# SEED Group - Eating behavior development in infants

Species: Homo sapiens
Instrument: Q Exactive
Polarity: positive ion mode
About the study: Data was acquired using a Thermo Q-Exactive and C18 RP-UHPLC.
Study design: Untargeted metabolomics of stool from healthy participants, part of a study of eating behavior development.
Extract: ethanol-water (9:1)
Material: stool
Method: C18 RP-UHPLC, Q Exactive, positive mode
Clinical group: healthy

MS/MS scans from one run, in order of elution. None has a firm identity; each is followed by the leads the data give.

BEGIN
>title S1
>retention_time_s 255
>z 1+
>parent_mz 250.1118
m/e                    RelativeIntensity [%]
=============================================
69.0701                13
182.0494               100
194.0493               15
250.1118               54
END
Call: Tentatively N-(3-methylbut-2-enyl)-2-methylsulfanyl-7H-purin-6-amine, CSc1nc(NCC=C(C)C)c2[nH]cnc2n1 (C11H15N5S, [M+H]+).
Ranked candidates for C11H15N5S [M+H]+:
- N-(3-methylbut-2-enyl)-2-methylsulfanyl-7H-purin-6-amine, CSc1nc(NCC=C(C)C)c2[nH]cnc2n1 (0.62)
- not listed (0.38)
Peaks:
- 69.0701 = C5H9+
- 182.0494 = C6H8N5S+ loss of C5H8
- 194.0493 = C7H8N5S+ loss of C4H8
- 250.1118 = precursor

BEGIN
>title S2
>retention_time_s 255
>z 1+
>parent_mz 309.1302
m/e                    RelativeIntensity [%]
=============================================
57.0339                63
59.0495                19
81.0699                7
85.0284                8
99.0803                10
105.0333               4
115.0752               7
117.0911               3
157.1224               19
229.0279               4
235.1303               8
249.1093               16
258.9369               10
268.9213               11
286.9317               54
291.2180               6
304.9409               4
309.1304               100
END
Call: Best ion formula, uncertain: C14H22NaO6+.
Peaks:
- 57.0339 = C3H5O+
- 59.0495 = C3H7O+
- 81.0699 = C6H9+
- 85.0284 = C4H5O2+
- 99.0803 = C6H11O+
- 105.0333 = C7H5O+
- 115.0752 = C6H11O2+
- 117.0911 = C6H13O2+
- 157.1224 = C9H17O2+
- 235.1303 = C12H20NaO3+ loss of C2H2O3
- 249.1093 = C12H18NaO4+ loss of C2H4O2
- 309.1304 = precursor

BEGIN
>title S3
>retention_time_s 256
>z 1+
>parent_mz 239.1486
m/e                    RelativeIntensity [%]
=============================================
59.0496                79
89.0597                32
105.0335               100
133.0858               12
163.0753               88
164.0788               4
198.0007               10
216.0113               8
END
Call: Tentatively pentaethylene glycol, OCCOCCOCCOCCOCCO (C10H22O6, [M+H]+).
Ranked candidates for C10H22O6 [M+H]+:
- pentaethylene glycol, OCCOCCOCCOCCOCCO (0.52)
- not listed (0.48)
Peaks:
- 59.0496 = C3H7O+
- 89.0597 = C4H9O2+
- 105.0335 = C7H5O+
